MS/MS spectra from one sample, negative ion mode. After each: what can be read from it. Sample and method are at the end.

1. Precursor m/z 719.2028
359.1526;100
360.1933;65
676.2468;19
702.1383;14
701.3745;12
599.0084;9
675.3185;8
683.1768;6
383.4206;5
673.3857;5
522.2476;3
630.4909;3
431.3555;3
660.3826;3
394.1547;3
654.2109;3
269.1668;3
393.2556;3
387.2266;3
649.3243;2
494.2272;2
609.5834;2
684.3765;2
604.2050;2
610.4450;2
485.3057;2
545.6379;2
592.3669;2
Best ion formula, uncertain: C30H39O20-. This scan alone may not settle the call. Eluted at 33.3 min. Energy setting: 35.

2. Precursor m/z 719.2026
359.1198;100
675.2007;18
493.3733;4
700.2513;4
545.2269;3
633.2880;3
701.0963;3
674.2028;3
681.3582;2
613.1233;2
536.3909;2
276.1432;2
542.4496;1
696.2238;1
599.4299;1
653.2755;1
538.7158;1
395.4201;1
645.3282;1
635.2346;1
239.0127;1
Tentative formulas, best first: C44H32FN2O5S- 0.10. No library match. Eluted at 33.1 min. Energy setting: 35.

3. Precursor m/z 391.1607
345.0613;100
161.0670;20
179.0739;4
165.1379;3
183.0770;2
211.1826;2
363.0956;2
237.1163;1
Composition C17H27O10-; not identified further. This scan alone may not settle the call. Much of the strong signal is not assigned to this ion. Eluted at 33.1 min. Energy setting: 35.

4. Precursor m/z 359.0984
197.0452;100 [C9H9O5- loss of C6H10O5]
327.1577;37
181.9360;7
315.1527;3
229.2722;3
118.9956;2
123.0733;2
341.2644;2
239.0547;1
342.9691;1
180.8374;1
289.0502;1
160.9117;1
Best ion formula, uncertain: C15H19O10-. Eluted at 33.5 min. Energy setting: 35.

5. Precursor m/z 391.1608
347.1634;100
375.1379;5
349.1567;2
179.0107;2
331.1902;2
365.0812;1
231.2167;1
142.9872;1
Composition C17H27O10-; not identified further. This scan alone may not settle the call. Much of the strong signal is not assigned to this ion. Eluted at 33.3 min. Energy setting: 35.

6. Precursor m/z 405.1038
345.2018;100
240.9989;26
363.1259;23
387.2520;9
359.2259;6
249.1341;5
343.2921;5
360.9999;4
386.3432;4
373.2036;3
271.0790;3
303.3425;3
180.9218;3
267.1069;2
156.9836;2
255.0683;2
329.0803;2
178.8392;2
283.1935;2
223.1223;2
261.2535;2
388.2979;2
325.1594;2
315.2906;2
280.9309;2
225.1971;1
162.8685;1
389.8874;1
Best ion formula, uncertain: C16H21O12-. This ion alone may not settle the call. Much of the strong signal is not assigned to this ion. The spectrum may be mixed. Eluted at 33.1 min. Energy setting: 35.

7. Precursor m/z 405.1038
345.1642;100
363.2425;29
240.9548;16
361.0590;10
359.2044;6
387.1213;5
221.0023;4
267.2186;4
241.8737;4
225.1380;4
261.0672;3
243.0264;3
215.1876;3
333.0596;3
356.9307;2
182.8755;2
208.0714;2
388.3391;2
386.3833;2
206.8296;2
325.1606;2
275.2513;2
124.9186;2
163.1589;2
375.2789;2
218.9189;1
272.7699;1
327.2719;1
Best ion formula, uncertain: C16H21O12-. This ion alone may not settle the call. Much of the strong signal is not assigned to this ion. Eluted at 33.1 min. Energy setting: 35.

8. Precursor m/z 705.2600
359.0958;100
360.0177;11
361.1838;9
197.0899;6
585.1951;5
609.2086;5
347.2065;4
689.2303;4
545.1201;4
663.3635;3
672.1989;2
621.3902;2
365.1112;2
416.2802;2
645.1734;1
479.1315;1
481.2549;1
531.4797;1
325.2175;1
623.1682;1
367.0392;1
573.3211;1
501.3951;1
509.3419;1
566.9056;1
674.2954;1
Best ion formula, uncertain: C31H45O18-. This scan alone may not settle the call. Eluted at 33.1 min. Energy setting: 35.

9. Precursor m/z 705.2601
359.1810;100 [C28H23-]
585.2057;10 [C23H37O17- loss of C8H8O]
347.0768;8 [C17H15O8-]
578.0654;6
648.0496;4
197.0083;4 [C8H5O6-]
360.2642;4
544.8599;4
689.3544;3
325.0336;3
619.0865;2
551.5558;2
250.9745;2
361.4184;1
238.7626;1
585.9365;1
575.9636;1
545.5960;1
629.2531;1
663.5507;1
Best ion formula, uncertain: C31H45O18-. This scan alone may not settle the call. Eluted at 33.1 min. Energy setting: 35.

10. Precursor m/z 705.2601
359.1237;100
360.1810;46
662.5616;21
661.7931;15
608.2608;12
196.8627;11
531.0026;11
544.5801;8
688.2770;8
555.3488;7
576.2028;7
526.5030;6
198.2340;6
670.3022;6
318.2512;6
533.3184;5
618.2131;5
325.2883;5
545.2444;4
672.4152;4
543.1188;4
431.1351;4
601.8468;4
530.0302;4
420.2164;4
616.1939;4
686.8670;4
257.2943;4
Best ion formula, uncertain: C31H45O18-. This scan alone may not settle the call. Much of the strong signal is not assigned to this ion. Eluted at 33.1 min. Energy setting: 35.

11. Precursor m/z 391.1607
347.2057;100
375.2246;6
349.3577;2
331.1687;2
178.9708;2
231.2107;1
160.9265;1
Composition C17H27O10-; not identified further. This scan alone may not settle the call. Much of the strong signal is not assigned to this ion. Eluted at 33.3 min. Energy setting: 35.

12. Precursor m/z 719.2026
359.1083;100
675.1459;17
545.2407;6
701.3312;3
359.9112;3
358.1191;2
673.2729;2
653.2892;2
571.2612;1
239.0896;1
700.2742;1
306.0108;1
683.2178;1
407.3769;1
No formula scored well. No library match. Eluted at 33.0 min. Energy setting: 35.

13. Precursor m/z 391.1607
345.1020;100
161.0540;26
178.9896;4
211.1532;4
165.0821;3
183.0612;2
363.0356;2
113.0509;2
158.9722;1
Composition C17H27O10-; not identified further. This scan alone may not settle the call. Much of the strong signal is not assigned to this ion. Eluted at 33.1 min. Energy setting: 35.

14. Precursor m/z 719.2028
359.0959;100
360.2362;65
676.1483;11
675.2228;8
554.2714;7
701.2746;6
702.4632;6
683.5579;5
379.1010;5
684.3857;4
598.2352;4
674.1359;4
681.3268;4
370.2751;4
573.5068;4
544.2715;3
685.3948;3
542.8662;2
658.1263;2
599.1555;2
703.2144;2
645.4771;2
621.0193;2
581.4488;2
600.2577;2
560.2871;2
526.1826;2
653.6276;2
Best ion formula, uncertain: C30H39O20-. This scan alone may not settle the call. Eluted at 33.3 min. Energy setting: 35.

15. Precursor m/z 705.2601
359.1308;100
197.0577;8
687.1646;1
Best ion formula, uncertain: C31H45O18-. This scan alone may not settle the call. Eluted at 33.0 min. Energy setting: 35.

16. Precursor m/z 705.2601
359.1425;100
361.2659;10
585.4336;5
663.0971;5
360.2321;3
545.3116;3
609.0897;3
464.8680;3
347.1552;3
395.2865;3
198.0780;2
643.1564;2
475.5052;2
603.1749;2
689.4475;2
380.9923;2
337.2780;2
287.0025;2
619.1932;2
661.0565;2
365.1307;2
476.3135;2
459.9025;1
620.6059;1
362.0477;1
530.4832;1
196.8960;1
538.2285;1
Best ion formula, uncertain: C31H45O18-. This scan alone may not settle the call. Eluted at 33.2 min. Energy setting: 35.

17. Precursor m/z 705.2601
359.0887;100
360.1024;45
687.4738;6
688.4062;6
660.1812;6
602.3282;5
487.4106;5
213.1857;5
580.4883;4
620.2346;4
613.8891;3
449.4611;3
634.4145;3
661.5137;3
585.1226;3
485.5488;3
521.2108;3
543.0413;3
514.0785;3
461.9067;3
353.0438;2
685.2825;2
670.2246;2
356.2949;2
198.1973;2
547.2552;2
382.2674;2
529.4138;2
Best ion formula, uncertain: C31H45O18-. This scan alone may not settle the call. Eluted at 33.0 min. Energy setting: 35.

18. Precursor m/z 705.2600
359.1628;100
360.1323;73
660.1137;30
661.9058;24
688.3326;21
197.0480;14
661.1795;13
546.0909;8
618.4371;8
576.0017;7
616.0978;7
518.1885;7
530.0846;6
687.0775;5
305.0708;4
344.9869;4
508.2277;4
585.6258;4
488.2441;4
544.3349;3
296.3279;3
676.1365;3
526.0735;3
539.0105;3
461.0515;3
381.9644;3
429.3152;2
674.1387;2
Best ion formula, uncertain: C31H45O18-. This scan alone may not settle the call. Much of the strong signal is not assigned to this ion. Eluted at 33.0 min. Energy setting: 35.

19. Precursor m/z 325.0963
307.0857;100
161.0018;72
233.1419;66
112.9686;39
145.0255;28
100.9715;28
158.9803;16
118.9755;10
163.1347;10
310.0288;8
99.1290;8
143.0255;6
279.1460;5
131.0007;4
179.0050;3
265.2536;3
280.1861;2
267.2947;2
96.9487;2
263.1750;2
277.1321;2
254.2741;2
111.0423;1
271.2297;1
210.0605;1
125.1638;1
Mass differences fit H2O to 307.0857. No formula scored well. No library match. Eluted at 33.5 min. Energy setting: 35.

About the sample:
Listed for the study as a whole: Petroselinum crispum, blank sample
MS platform: LTQ-FT (Thermo Fisher Scientific)
Sample metadata: organism: Petroselinum crispum; tissue: shoot; treatment: greenhouse grown
Study: LC-MS analysis of parsley
